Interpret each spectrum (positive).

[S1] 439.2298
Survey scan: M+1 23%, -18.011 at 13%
439.230 (100) C21H36NaO8+ (precursor)
379.209 (3) C19H32NaO6+
367.173 (6) C17H28NaO7+
291.192 (4)
267.983 (2)
267.122 (3) C14H19O5+
235.131 (8) C12H20NaO3+
225.993 (2)
193.083 (2) C9H14NaO3+
189.245 (2)
123.080 (2) C8H11O+
123.042 (3) C5H8NaO2+
115.026 (1)
112.058 (2)
95.086 (2) C7H11+
63.988 (2)
Assignment: Tentative composition C21H36NaO8+. Observed at 7.2 min. Energy setting: 60.

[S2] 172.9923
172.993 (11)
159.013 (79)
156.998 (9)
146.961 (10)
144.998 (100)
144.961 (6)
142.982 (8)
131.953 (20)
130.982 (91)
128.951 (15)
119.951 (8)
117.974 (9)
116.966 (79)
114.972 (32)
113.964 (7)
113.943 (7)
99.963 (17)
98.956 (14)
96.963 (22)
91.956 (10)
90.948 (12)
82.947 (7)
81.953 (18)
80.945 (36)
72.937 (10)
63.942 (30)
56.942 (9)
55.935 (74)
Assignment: Reads as inorganic or metal-containing ion. The spectrum may be mixed. Observed at 15.0 min. Energy setting: 60.

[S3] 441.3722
423.361 (18)
315.157 (100)
215.181 (8)
201.165 (7) C15H21+
191.180 (16) C14H23+
189.016 (9)
175.149 (8) C13H19+
171.006 (20)
163.149 (12) C12H19+
161.133 (15) C12H17+
149.133 (10) C11H17+
147.117 (7) C11H15+
145.102 (12) C11H13+
135.117 (12) C10H15+
133.102 (13) C10H13+
121.101 (18) C9H13+
119.086 (21) C9H11+
109.101 (17) C8H13+
107.086 (28) C8H11+
105.070 (23) C8H9+
95.086 (33) C7H11+
93.070 (24) C7H9+
91.055 (22) C7H7+
90.977 (12)
81.070 (23) C6H9+
79.054 (14) C6H7+
69.070 (11) C5H9+
67.054 (16) C5H7+
Assignment: Likely formula C30H48O2 ([M+H]+, ion C30H49O2+). Likely class: Prenol lipids. The spectrum may be mixed. Observed at 11.3 min. Energy setting: 60.
Structure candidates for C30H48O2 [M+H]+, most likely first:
Soyaspongenol C, CC1(C)C=CC2(C)CCC3(C)C(=CCC4C5(C)CCC(O)C(C)(CO)C5CCC43C)C2C1 (0.08)
betulone, C=C(C)C1CCC2(CO)CCC3(C)C(CCC4C5(C)CCC(=O)C(C)(C)C5CCC43C)C12 (0.08)
allobetulone, CC1(C)CCC23CCC4(C)C(CCC5C6(C)CCC(=O)C(C)(C)C6CCC54C)C2C1OC3 (0.06)
other (0.78)

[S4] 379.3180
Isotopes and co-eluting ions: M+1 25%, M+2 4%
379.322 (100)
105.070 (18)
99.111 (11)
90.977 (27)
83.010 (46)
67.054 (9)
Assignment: Fragments with one fitting formula: 105.070 C8H9+, 67.054 C5H7+. Observed at 10.9 min. Energy setting: 60.

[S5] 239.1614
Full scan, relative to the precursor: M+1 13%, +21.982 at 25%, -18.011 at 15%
239.162 (100) C12H24NaO3+ (precursor)
186.062 (1)
163.112 (2)
147.117 (1) C11H15+
139.111 (2) C9H15O+
130.078 (1)
123.081 (27) C8H11O+
121.101 (6) C9H13+
119.086 (2) C9H11+
109.101 (2) C8H13+
107.085 (2) C8H11+
105.070 (4) C8H9+
98.975 (1)
97.065 (1) C6H9O+
95.086 (4) C7H11+
95.049 (2) C6H7O+
93.070 (3) C7H9+
91.054 (2) C7H7+
89.060 (2)
84.960 (2)
83.086 (2) C6H11+
81.070 (4) C6H9+
79.940 (1)
79.054 (3) C6H7+
69.070 (2) C5H9+
69.033 (1)
67.054 (3) C5H7+
55.054 (1) C4H7+
Assignment: Tentative composition C12H24NaO3+. Observed at 7.8 min. Energy setting: 60.

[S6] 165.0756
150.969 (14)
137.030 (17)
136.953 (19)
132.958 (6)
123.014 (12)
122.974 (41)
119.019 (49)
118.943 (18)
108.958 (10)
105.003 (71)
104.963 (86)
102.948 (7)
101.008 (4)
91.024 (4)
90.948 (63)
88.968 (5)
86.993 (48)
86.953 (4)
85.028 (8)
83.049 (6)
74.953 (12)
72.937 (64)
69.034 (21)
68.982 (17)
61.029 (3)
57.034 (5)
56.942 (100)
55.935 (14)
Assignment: Likely formula C6H12O5 ([M+H]+, ion C6H13O5+). Some main peaks are unassigned, so the spectrum may be mixed. The spectrum may be mixed. Observed at 8.2 min. Energy setting: 60.

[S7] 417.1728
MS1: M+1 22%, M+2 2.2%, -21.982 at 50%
417.173 (68) C17H30NaO10+ (precursor)
373.184 (100) C16H30NaO8+
373.136 (4)
363.085 (3)
355.173 (3)
333.076 (3)
331.173 (22) C14H28NaO7+
321.078 (7)
307.099 (4)
297.076 (13)
279.065 (3)
268.074 (4)
267.065 (35)
251.070 (5)
227.054 (9) C8H12NaO6+
183.029 (4) C8H7O5+
169.120 (5) C8H18NaO2+
167.034 (4) C8H7O4+
165.019 (9) C8H5O4+
121.029 (3)
119.019 (4)
105.034 (4)
91.054 (3)
68.997 (3)
Assignment: Likely formula C17H30O10 ([M+Na]+, ion C17H30NaO10+). Likely class: Fatty Acyls. A better scan would help confirm this. Observed at 6.5 min. Energy setting: 60.

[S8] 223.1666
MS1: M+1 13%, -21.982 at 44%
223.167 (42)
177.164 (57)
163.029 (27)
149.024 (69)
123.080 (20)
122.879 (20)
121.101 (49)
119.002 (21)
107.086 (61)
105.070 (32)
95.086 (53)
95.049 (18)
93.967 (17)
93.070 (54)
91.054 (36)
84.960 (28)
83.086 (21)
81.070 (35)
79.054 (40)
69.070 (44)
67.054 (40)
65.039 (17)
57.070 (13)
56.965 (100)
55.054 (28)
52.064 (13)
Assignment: Tentative composition C12H24NaO2+. This ion alone may not settle the call. Observed at 8.9 min. Energy setting: 60.

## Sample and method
Species: Cormus domestica
Instrument: Thermo Q Exactive Orbitrap
Preparation in this study: Freeze-dried fruit extracted with cold ethanol:water (4:1), sonicated, centrifuged. UPLC BEH C18, water/methanol with 0.1% formic acid gradient, Q Exactive Orbitrap positive mode, Compound Discoverer processing.
Extract: ethanol:water 4:1
Time: T2 (ripening stage 2)
Material: fruit
Method: positive mode, data-dependent top5 MS2
Run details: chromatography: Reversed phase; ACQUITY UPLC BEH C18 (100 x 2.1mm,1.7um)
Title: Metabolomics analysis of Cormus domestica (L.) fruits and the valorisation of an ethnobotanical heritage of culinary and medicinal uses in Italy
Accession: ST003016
